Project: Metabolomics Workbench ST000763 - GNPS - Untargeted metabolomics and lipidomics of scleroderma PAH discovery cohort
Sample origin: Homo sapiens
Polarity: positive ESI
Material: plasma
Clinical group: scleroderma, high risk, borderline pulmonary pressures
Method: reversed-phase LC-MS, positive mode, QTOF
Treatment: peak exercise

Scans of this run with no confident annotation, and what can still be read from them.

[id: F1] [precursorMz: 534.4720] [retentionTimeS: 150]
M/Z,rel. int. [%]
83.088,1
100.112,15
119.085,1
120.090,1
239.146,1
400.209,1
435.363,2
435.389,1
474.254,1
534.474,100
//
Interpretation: Low-mass fragments fit 119.085 C9H11+, 100.112 C6H14N+. Tentative formulas, best first: C30H64NO6+ (score 0.41, explains 41%).

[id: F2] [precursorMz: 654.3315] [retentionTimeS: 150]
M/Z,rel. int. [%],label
393.087,4,C15H23O8P2+
525.180,12,C25H35O8P2+
581.241,31,C29H43O8P2+ (C4H11N lost)
637.304,100,C33H51O8P2+ (NH3 lost)
654.330,13,C33H54NO8P2+ (precursor)
//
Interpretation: Tentatively CC(C)(C)c1ccc(OP2(=O)OCC3(CO2)COP(=O)(Oc2ccc(C(C)(C)C)cc2C(C)(C)C)OC3)c(C(C)(C)C)c1 (C33H50O8P2, [M+NH4]+).
Chance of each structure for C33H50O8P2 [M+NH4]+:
CC(C)(C)c1ccc(OP2(=O)OCC3(CO2)COP(=O)(Oc2ccc(C(C)(C)C)cc2C(C)(C)C)OC3)c(C(C)(C)C)c1 0.63
other 0.37

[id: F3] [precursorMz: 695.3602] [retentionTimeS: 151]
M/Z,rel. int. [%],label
59.063,12,
100.112,1,C6H14N+
525.182,1,C25H35O8P2+
581.243,5,C29H43O8P2+
637.305,17,C33H51O8P2+ (C2H6N2 lost)
654.335,5,C33H54NO8P2+ (C2H3N lost)
695.359,100,C35H57N2O8P2+ (precursor)
//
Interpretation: Ion formula probably C35H57N2O8P2+. This ion alone may not settle the call.

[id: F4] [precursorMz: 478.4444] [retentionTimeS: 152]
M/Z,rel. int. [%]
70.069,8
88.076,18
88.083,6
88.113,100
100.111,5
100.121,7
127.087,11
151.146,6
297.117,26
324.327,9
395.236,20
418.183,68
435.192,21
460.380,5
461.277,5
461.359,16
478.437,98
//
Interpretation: Low-mass fragments fit 127.087 C6H11N2O+, 88.113 C5H14N+, 88.076 C4H10NO+.

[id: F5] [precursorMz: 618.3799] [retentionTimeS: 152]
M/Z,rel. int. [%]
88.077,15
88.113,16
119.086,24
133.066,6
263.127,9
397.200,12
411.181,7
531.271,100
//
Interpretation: Low-mass fragments fit 119.086 C9H11+, 88.077 C4H10NO+.

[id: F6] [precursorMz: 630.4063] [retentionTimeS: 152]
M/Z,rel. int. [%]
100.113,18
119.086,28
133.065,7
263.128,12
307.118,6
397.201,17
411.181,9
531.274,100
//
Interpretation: Low-mass fragments fit 119.086 C9H11+, 100.113 C6H14N+.

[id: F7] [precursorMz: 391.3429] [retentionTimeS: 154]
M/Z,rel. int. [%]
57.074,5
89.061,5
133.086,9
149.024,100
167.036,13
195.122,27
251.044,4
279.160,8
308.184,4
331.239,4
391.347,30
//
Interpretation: Composition C22H47O5+; not identified further. A better scan would help confirm this.

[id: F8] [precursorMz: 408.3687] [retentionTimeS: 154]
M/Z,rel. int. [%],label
89.061,17,
133.086,17,
177.111,7,
195.123,100,C8H19O5+
391.343,72,C22H47O5+ (NH3 lost)
408.369,56,C22H50NO5+ (precursor)
//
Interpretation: Tentatively 2-[2-[2-(2-tetradecoxyethoxy)ethoxy]ethoxy]ethanol, CCCCCCCCCCCCCCOCCOCCOCCOCCO or a related isomer (C22H46O5, [M+NH4]+).
Chance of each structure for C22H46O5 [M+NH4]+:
2-[2-[2-(2-tetradecoxyethoxy)ethoxy]ethoxy]ethanol, CCCCCCCCCCCCCCOCCOCCOCCOCCO 0.51
other 0.49

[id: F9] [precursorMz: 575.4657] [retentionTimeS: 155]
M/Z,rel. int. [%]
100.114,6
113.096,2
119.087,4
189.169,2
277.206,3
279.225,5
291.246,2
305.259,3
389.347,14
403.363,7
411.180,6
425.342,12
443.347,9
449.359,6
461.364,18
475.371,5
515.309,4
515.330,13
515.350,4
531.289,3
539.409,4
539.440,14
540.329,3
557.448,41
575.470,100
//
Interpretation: Ion formula probably C36H63O5+. A better scan would help confirm this.

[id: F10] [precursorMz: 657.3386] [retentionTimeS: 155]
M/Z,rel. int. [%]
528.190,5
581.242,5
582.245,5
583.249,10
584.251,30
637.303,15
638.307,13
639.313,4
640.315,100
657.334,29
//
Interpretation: Losses from the precursor: NH3 to 640.315. Tentative formulas, best first: C37H49F3N2O3P+ (score 0.09, explains 59%).

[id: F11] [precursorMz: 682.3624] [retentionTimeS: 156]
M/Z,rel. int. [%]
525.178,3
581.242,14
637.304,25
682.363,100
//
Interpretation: Losses from the precursor: C2H7N to 637.304. Tentative formulas, best first: C35H56NO10S+ (score 0.24, explains 94%).

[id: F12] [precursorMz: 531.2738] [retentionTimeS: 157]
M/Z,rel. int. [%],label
119.086,56,C9H11+
133.065,12,C9H9O+
235.148,3,C18H19+
263.128,10,C15H19O4+
307.119,5,C16H19O6+
397.202,9,C24H29O5+
411.182,8,C24H27O6+
531.275,100,C33H39O6+ (precursor)
//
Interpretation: Ion formula probably C33H39O6+. This ion alone may not settle the call.

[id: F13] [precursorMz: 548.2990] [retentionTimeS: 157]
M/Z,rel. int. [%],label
119.086,31,C9H11+
133.065,7,C9H9O+
263.128,9,C15H19O4+
397.200,12,C24H29O5+
411.181,6,C24H27O6+
531.275,100,C33H39O6+ (NH3 lost)
548.300,7,C33H42NO6+ (precursor)
//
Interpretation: C33H42NO6+; most likely C33H38O6 as [M+NH4]+. No structure assigned.

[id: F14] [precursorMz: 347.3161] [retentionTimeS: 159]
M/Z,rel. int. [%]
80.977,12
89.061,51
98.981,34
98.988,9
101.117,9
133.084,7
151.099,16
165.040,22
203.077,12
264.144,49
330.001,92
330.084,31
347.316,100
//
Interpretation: Composition C20H43O4+; not identified further. A better scan would help confirm this.

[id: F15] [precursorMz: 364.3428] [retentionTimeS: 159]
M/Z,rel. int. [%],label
89.061,21,
133.085,7,
151.096,100,C6H15O4+
347.315,37,C20H43O4+ (NH3 lost)
364.342,35,C20H46NO4+ (precursor)
//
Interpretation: Likely 2-[2-(2-tetradecoxyethoxy)ethoxy]ethanol, CCCCCCCCCCCCCCOCCOCCOCCO or a close isomer (C20H42O4, [M+NH4]+). Likely class: Organooxygen compounds.
Chance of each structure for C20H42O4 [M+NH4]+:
2-[2-(2-tetradecoxyethoxy)ethoxy]ethanol, CCCCCCCCCCCCCCOCCOCCOCCO 0.72
other 0.28

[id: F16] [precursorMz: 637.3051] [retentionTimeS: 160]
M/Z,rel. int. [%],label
337.024,6,C11H15O8P2+
393.085,6,C15H23O8P2+
469.115,4,
525.180,18,C25H35O8P2+
581.243,60,C29H43O8P2+ (C4H8 lost)
637.305,100,C33H51O8P2+ (precursor)
//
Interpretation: Ion formula probably C33H51O8P2+. This ion alone may not settle the call.
